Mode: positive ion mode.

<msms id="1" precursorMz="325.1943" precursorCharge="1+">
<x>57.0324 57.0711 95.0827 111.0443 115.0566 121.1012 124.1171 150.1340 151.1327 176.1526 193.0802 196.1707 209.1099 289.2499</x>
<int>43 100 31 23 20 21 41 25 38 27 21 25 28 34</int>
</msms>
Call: Fragments with one fitting formula: 121.1012 C9H13+, 57.0324 C3H5O+. No confident formula. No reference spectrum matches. Retention 11 s.

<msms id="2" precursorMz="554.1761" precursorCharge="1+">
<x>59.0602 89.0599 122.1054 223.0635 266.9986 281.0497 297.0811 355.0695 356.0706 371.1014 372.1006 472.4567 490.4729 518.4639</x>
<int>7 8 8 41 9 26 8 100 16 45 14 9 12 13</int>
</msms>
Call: Fragments with one fitting formula: 89.0599 C4H9O2+, 59.0602 C2H7N2+. No confident formula. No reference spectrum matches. Retention 57 s.

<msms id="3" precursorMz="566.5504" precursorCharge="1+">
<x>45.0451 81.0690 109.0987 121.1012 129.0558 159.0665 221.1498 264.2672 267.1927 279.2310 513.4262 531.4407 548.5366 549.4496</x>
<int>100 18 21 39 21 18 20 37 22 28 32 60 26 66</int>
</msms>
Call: Ion formula probably C36H72NO3+. Much of the strong signal is not assigned to this ion. Retention 59 s.

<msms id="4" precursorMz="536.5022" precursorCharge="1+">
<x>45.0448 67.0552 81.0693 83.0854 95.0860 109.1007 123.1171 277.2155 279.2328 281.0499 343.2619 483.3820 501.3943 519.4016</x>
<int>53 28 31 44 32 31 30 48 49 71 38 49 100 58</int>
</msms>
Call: Fragments with one fitting formula: 123.1171 C9H15+, 109.1007 C8H13+, 95.0860 C7H11+, 83.0854 C6H11+, 81.0693 C6H9+, 67.0552 C5H7+. No confident formula. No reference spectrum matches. Retention 59 s.

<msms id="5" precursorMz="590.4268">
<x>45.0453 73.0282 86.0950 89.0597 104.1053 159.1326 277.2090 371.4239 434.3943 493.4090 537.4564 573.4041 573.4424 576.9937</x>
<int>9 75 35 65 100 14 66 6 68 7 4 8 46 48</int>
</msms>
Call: Fragments with one fitting formula: 89.0597 C4H9O2+, 73.0282 C3H5O2+. No confident formula. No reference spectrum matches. Retention 61 s.

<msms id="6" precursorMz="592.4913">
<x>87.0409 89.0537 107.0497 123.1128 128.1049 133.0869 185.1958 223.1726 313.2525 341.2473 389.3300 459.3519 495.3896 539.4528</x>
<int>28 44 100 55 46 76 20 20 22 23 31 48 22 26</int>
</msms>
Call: Fragments with one fitting formula: 107.0497 C7H7O+. No confident formula. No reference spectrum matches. Retention 61 s.

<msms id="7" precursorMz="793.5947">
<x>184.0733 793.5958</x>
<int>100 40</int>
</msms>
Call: Likely the lipid PC O-38:6 (C46H82NO7P, [M+H]+). The selected precursor is its M+1 isotope peak. Retention 65 s.

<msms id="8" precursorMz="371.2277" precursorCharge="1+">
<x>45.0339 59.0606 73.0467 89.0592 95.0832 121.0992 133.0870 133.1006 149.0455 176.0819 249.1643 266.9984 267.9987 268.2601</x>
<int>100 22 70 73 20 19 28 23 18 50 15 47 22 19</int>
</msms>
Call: Ion formula probably C16H35O9+. Retention 67 s.

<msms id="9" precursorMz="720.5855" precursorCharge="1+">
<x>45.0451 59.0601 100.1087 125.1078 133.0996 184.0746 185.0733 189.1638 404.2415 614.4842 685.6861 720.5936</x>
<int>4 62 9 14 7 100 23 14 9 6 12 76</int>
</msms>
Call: Fragments with one fitting formula: 125.1078 C7H13N2+, 59.0601 C2H7N2+. No confident formula. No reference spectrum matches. Retention 67 s.

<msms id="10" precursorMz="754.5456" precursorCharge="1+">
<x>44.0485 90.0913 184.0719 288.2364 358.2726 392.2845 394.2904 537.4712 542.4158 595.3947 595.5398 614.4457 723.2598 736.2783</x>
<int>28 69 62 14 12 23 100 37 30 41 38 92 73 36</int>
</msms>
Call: Fragments with one fitting formula: 90.0913 C4H12NO+, 44.0485 C2H6N+. No confident formula. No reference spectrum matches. Retention 69 s.

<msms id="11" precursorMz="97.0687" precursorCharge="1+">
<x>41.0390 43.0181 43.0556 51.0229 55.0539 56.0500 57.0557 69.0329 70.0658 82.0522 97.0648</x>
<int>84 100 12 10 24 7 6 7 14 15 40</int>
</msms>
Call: No confident formula. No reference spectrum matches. Retention 74 s.

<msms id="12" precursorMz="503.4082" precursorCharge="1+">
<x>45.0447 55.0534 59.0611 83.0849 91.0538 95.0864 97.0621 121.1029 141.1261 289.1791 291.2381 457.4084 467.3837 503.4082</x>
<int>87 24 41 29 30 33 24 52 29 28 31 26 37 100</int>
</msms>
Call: Neutral losses: 2 H2O to 467.3837. Fragments with one fitting formula: 95.0864 C7H11+, 91.0538 C7H7+, 83.0849 C6H11+, 59.0611 C2H7N2+, 55.0534 C4H7+. No confident formula. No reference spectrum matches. Retention 75 s.

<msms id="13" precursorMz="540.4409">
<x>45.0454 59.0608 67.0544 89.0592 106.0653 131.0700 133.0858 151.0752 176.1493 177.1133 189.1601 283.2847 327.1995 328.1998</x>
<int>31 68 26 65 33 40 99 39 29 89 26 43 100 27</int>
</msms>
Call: Fragments with one fitting formula: 106.0653 C7H8N+, 89.0592 C4H9O2+, 67.0544 C5H7+, 59.0608 C2H7N2+. No confident formula. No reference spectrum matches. Retention 76 s.

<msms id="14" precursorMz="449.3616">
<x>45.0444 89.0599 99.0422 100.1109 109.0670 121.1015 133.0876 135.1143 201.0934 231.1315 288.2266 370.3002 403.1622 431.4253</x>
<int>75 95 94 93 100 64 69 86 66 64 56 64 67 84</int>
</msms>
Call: Ion formula probably C28H49O4+. Much of the strong signal is not assigned to this ion. Retention 78 s.

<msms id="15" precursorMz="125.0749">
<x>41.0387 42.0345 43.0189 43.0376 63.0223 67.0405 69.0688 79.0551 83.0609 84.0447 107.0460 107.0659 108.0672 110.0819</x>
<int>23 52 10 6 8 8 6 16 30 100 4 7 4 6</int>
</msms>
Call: No confident formula. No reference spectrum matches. Retention 78 s.

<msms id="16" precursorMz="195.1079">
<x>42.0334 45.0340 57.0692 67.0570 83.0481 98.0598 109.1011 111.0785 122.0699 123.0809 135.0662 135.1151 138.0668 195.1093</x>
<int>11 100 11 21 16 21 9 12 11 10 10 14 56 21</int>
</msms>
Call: Fragments with one fitting formula: 57.0692 C4H9+. No confident formula. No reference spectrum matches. Retention 79 s.

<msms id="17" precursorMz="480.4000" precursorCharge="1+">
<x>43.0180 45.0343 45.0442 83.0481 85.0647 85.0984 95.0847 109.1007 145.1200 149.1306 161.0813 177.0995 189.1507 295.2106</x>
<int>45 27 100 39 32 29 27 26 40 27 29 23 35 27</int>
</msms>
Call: Fragments with one fitting formula: 109.1007 C8H13+, 45.0343 C2H5O+, 43.0180 C2H3O+. No confident formula. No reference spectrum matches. Retention 80 s.

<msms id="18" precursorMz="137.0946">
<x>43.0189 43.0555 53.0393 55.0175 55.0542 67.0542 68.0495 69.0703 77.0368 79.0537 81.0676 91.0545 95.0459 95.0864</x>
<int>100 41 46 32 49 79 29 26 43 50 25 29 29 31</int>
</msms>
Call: Fragments with one fitting formula: 95.0864 C7H11+, 91.0545 C7H7+, 79.0537 C6H7+, 69.0703 C5H9+, 68.0495 C4H6N+, 67.0542 C5H7+, 55.0542 C4H7+, 55.0175 C3H3O+, 43.0189 C2H3O+. No confident formula. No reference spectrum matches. Retention 80 s.

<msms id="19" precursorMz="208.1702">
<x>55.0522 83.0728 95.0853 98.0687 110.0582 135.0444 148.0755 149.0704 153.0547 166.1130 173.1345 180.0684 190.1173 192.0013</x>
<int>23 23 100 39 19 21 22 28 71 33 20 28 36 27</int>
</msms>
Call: Fragments with one fitting formula: 95.0853 C7H11+. No confident formula. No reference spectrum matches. Retention 83 s.

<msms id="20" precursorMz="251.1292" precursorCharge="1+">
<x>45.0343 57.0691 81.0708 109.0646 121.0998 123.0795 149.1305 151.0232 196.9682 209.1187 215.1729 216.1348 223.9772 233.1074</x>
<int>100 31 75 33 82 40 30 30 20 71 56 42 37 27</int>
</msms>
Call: Ion formula probably C14H19O4+. Retention 84 s.

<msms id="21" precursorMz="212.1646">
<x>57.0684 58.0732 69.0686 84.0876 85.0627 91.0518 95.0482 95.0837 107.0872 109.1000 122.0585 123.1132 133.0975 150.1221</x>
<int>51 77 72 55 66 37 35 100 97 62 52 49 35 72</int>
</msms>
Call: C12H22NO2+; most likely C12H21NO2 as [M+H]+. No structure assigned. Much of the strong signal is not assigned to this ion. Retention 85 s.

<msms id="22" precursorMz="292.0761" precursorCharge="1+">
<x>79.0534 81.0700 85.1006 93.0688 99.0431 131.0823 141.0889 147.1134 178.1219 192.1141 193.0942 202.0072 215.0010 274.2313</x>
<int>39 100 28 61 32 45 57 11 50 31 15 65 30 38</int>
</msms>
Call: Fragments with one fitting formula: 85.1006 C6H13+, 81.0700 C6H9+. Tentative formulas, best first: C13H14N3O3S+ 0.48. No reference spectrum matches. Retention 85 s.

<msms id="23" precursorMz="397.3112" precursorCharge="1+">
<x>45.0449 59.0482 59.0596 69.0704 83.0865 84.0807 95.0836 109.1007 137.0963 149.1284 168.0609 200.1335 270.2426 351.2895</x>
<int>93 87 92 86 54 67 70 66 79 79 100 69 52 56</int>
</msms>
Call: Fragments with one fitting formula: 109.1007 C8H13+, 84.0807 C5H10N+, 83.0865 C6H11+, 69.0704 C5H9+, 59.0596 C2H7N2+, 59.0482 C3H7O+. No confident formula. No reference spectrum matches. Retention 86 s.

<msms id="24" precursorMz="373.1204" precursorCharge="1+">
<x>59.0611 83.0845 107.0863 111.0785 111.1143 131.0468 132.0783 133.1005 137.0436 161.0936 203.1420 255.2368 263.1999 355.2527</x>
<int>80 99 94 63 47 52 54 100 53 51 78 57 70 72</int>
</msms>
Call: Fragments with one fitting formula: 133.1005 C10H13+, 107.0863 C8H11+, 83.0845 C6H11+, 59.0611 C2H7N2+. No confident formula. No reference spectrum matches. Retention 87 s.

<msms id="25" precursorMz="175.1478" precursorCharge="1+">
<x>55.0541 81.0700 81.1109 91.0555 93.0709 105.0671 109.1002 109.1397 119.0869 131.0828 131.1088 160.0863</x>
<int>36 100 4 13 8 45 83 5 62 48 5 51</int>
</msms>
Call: Ion formula C13H19+; adduct and structure open. Retention 87 s.

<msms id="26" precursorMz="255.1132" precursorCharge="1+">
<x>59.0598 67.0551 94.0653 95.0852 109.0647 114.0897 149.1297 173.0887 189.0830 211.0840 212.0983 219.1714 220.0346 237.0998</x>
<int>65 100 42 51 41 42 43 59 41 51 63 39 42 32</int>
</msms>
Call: C15H15N2O2+; most likely C15H14N2O2 as [M+H]+. No structure assigned. Much of the strong signal is not assigned to this ion. Retention 88 s.

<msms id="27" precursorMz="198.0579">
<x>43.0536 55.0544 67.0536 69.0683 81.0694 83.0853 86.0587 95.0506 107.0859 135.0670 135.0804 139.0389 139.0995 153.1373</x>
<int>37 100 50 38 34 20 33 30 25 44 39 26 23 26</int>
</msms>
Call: C9H12NO2S+; most likely C9H11NO2S as [M+H]+. No structure assigned. Retention 89 s.
Peak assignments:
43.0536 C3H7+
55.0544 C4H7+
67.0536 C5H7+
81.0694 C6H9+
83.0853 C6H11+
86.0587 C4H8NO+
107.0859 C8H11+
135.0670 C8H9NO+•
135.0804 C9H11O+

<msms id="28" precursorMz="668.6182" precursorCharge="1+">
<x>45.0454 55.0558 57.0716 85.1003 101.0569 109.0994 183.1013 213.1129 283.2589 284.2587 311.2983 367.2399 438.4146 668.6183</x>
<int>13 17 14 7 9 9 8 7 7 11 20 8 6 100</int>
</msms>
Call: Ion formula probably C41H82NO5+. Retention 92 s.

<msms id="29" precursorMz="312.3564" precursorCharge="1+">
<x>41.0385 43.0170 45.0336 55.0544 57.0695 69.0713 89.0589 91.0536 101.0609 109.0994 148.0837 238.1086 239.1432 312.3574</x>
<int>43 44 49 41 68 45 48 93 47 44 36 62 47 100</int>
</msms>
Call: Fragments with one fitting formula: 91.0536 C7H7+, 89.0589 C4H9O2+, 57.0695 C4H9+, 55.0544 C4H7+, 45.0336 C2H5O+, 43.0170 C2H3O+, 41.0385 C3H5+. No confident formula. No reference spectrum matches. Retention 95 s.

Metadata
Organism: Homo sapiens
Instrument: 6545 Q-TOF LC/MS
Dose: 2 uL injection
Dataset: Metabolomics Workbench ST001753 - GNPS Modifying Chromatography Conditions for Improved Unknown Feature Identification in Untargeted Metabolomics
Keywords: GNPS
